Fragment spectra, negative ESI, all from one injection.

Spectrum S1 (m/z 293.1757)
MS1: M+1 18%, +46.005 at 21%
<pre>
193.1599|100 "C13H21O-"
293.1755|98 "C17H25O4- (precursor)"
249.1853|52 "C16H25O2- loss of CO2"
60.9791|33
87.8718|32
</pre>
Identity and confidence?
C17H25O4-; most likely C17H26O4 as [M-H]-. No structure assigned. Eluted at 880 s. Energy setting: 30.
Structure candidates for C17H26O4 [M-H]-, most likely first: CC(C(=O)O)C(=O)OC1(C(C)C)C2CC3CC(C2)CC1C3 (9%) | CC(C(=O)O)C(=O)OC1(C(C)C)CC2CC1C1CCCC21 (5%) | not listed (86%)

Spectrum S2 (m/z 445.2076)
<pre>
59.0139|100 "C2H3O2-"
143.0701|30
82.9940|28
</pre>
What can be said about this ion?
Composition C21H33O10-; not identified further. A better scan would help confirm this. The spectrum may be mixed. Eluted at 880 s. Energy setting: 30.

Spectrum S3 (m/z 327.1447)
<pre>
59.0140|100 "C2H3O2-"
327.1436|52 "C16H23O7- (precursor)"
113.0607|48 "C6H9O2-"
90.0238|47
99.0452|43 "C5H7O2-"
</pre>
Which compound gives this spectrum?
Best ion formula, uncertain: C16H23O7-. The spectrum may be mixed. Eluted at 880 s. Energy setting: 30.

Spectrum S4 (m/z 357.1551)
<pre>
59.0139|100 "C2H3O2-"
87.0087|61 "C3H3O3-"
143.0715|41 "C7H11O3-"
97.0662|28 "C6H9O-"
143.0006|24
</pre>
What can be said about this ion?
Best ion formula, uncertain: C17H25O8-. The spectrum may be mixed. Eluted at 880 s. Energy setting: 30.

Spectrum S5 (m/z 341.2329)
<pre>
341.2329|100 "C19H33O5- (precursor)"
87.0091|68 "C3H3O3-"
113.0611|50 "C6H9O2-"
112.9862|48
278.7793|44
59.0139|42 "C2H3O2-"
260.7084|34
</pre>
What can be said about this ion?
Best ion formula, uncertain: C19H33O5-. The spectrum may be mixed. Eluted at 880 s. Energy setting: 30.

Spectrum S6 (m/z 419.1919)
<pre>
59.0138|100 "C2H3O2-"
97.0660|29 "C6H9O-"
113.0608|28 "C6H9O2-"
87.0081|25 "C3H3O3-"
99.0453|25 "C5H7O2-"
55.9466|23
142.0063|20
</pre>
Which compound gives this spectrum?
Composition C19H31O10-; not identified further. A better scan would help confirm this. The spectrum may be mixed. Eluted at 880 s. Energy setting: 30.

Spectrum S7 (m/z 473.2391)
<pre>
59.0138|100 "C2H3O2-"
97.0663|25 "C6H9O-"
405.6992|23
184.0637|22
299.8381|21
142.8573|19
</pre>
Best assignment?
Best ion formula, uncertain: C23H37O10-. A better scan would help confirm this. The spectrum may be mixed. Eluted at 880 s. Energy setting: 30.

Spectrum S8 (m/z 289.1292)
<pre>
59.0138|100 "C2H3O2-"
289.1291|12 "C13H21O7- (precursor)"
228.9762|12
57.0345|8 "C3H5O-"
60.0172|8
97.0659|8 "C6H9O-"
229.1089|7 "C11H17O5- loss of C2H4O2"
87.0087|7 "C3H3O3-"
58.0061|6
204.9743|6
71.9854|6
77.0986|5
123.8554|5
</pre>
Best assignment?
Best ion formula, uncertain: C13H21O7-. The spectrum may be mixed. Eluted at 881 s. Energy setting: 30.

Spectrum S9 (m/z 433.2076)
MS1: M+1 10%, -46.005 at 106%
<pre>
59.0139|100 "C2H3O2-"
244.9763|38
87.0088|33 "C3H3O3-"
99.0452|18 "C5H7O2-"
204.1867|17
204.9853|15
</pre>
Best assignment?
Best ion formula, uncertain: C20H33O10-. A better scan would help confirm this. Eluted at 881 s. Energy setting: 30.

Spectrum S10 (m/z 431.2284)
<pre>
59.0139|100 "C2H3O2-"
87.0090|27 "C3H3O3-"
113.0606|20 "C6H9O2-"
200.8704|18
</pre>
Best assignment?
Best ion formula, uncertain: C21H35O9-. The spectrum may be mixed. Eluted at 881 s. Energy setting: 30.

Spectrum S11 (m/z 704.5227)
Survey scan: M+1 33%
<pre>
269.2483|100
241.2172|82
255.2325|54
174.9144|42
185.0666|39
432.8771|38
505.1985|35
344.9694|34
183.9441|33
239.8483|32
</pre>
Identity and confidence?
Likely the lipid PE 33:0 (C38H76NO8P, [M-H]-). Eluted at 881 s. Energy setting: 30.

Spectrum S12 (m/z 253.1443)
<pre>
209.1550|100 "C13H21O2- loss of CO2"
57.0347|21 "C3H5O-"
116.8768|17
103.0807|15
76.9663|14
</pre>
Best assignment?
[M-H]- of C14H22O4; a weak lead is C=C1C(=O)OC(CCCCCCCC)C1C(=O)O or something close to it. Class: Lactones. The spectrum may be mixed. Eluted at 881 s. Energy setting: 30.
Structure candidates for C14H22O4 [M-H]-, most likely first: C=C1C(=O)OC(CCCCCCCC)C1C(=O)O (32%) | 4-methyl-2-octyl-5-oxo-2H-furan-3-carboxylic acid, CCCCCCCCC1OC(=O)C(C)=C1C(=O)O (5%) | not listed (63%)

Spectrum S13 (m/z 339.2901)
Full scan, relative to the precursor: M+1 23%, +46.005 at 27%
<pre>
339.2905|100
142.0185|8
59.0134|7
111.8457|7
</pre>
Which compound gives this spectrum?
Best ion formula, uncertain: C21H39O3-. Eluted at 881 s. Energy setting: 30.

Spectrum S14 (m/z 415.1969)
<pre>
59.0138|100 "C2H3O2-"
87.0087|38 "C3H3O3-"
143.0716|21 "C7H11O3-"
58.9669|18
</pre>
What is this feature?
Best ion formula, uncertain: C20H31O9-. The spectrum may be mixed. Eluted at 881 s. Energy setting: 30.

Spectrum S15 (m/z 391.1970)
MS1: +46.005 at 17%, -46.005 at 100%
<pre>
59.0139|100 "C2H3O2-"
57.0348|22 "C3H5O-"
145.0842|20
</pre>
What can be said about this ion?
Best ion formula, uncertain: C18H31O9-. Eluted at 881 s. Energy setting: 30.

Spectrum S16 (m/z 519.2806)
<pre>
59.0138|100 "C2H3O2-"
113.0614|65 "C6H9O2-"
72.0129|47
354.1528|38
447.6535|37
206.1351|35
165.9513|35
</pre>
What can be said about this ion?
Best ion formula, uncertain: C25H43O11-. The spectrum may be mixed. Eluted at 881 s. Energy setting: 30.

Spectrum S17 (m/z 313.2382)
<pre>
59.0139|100 "C2H3O2-"
313.2397|55 "C18H33O4- (precursor)"
91.0221|26
87.0084|19 "C3H3O3-"
68.9138|17
255.1971|16 "C15H27O3- loss of C3H6O"
107.9722|16
</pre>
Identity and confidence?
Best ion formula, uncertain: C18H33O4-. The spectrum may be mixed. Eluted at 881 s. Energy setting: 30.

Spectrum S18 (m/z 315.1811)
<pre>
59.0138|100 "C2H3O2-"
315.1828|33 "C16H27O6- (precursor)"
87.0088|26 "C3H3O3-"
296.1331|13
111.0458|12 "C6H7O2-"
</pre>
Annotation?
Best ion formula, uncertain: C16H27O6-. The spectrum may be mixed. Eluted at 881 s. Energy setting: 30.

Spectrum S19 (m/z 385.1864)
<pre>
59.0139|100 "C2H3O2-"
369.2846|52
385.1856|43 "C19H29O8- (precursor)"
181.1987|36
</pre>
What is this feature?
Best ion formula, uncertain: C19H29O8-. The spectrum may be mixed. Eluted at 882 s. Energy setting: 30.

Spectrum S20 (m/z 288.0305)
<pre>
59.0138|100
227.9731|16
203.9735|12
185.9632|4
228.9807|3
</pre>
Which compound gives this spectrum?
Candidate ion formulas, none certain: C7H15NO7PS-, score 0.10. The spectrum may be mixed. Eluted at 882 s. Energy setting: 30.

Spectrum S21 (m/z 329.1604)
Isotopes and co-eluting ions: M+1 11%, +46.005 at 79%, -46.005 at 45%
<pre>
59.0138|100 "C2H3O2-"
329.1620|58 "C16H25O7- (precursor)"
143.0719|35 "C7H11O3-"
87.0092|25 "C3H3O3-"
311.2215|22
241.1464|18
87.9568|18
</pre>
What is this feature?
Composition C16H25O7-; not identified further. A better scan would help confirm this. Eluted at 882 s. Energy setting: 30.

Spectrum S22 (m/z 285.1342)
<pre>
59.0139|100 "C2H3O2-"
87.0088|55 "C3H3O3-"
285.1334|39 "C14H21O6- (precursor)"
267.1975|35
</pre>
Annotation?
Best ion formula, uncertain: C14H21O6-. The spectrum may be mixed. Eluted at 883 s. Energy setting: 30.

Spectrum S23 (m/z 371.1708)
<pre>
59.0138|100 "C2H3O2-"
87.0089|31 "C3H3O3-"
337.2767|25
243.0114|21
79.9330|20
84.9343|19
88.9847|18
</pre>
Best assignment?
Composition C18H27O8-; not identified further. A better scan would help confirm this. The spectrum may be mixed. Eluted at 883 s. Energy setting: 30.

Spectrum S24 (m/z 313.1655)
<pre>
59.0138|100 "C2H3O2-"
91.0221|49
313.1665|32 "C16H25O6- (precursor)"
87.0085|28 "C3H3O3-"
57.0344|22 "C3H5O-"
</pre>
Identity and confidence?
Best ion formula, uncertain: C16H25O6-. A better scan would help confirm this. The spectrum may be mixed. Eluted at 883 s. Energy setting: 30.

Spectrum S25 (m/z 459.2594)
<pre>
59.0138|100 "C2H3O2-"
97.0659|31 "C6H9O-"
113.0612|21 "C6H9O2-"
62.0904|21
</pre>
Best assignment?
Best ion formula, uncertain: C23H39O9-. The spectrum may be mixed. Eluted at 883 s. Energy setting: 30.

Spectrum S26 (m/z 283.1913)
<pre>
283.1942|100 "C16H27O4- (precursor)"
57.0344|39 "C3H5O-"
59.0138|31 "C2H3O2-"
83.0505|28 "C5H7O-"
</pre>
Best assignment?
C16H27O4-; most likely C16H28O4 as [M-H]-. No structure assigned. The spectrum may be mixed. Eluted at 883 s. Energy setting: 30.

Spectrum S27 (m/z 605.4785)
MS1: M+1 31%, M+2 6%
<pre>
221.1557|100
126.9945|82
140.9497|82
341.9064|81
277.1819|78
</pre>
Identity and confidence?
Best ion formula, uncertain: C37H65O6-. A better scan would help confirm this. Much of the strong signal is not assigned to this ion. Eluted at 883 s. Energy setting: 30.

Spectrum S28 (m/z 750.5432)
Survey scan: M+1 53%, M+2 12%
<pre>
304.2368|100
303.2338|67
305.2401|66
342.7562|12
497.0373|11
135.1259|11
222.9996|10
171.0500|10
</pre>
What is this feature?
Composition C43H77NO7P-; not identified further. A better scan would help confirm this. Eluted at 883 s. Energy setting: 30.

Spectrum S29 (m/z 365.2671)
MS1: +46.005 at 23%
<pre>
283.2646|100 "C18H35O2- loss of C2H3NaO2"
59.0137|25 "C2H3O2-"
359.2834|23
341.3357|21
125.1086|21
</pre>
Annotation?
Best ion formula, uncertain: C20H38NaO4-. Another ion of the same compound would help confirm this. Eluted at 883 s. Energy setting: 30.

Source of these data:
Source: Caenorhabditis elegans
Mass spectrometer: Thermo Orbitrap ID-X Tribrid
Material: whole worms (day 1 adults)
Medium: NGM plates with OP50, 51 mM NaCl
Time: day 1 adult
Genotype: osm-8(dr170) mutant
Method: negative mode lipidomics, C18
Sample: sample source: C.Elegans tissue
Project: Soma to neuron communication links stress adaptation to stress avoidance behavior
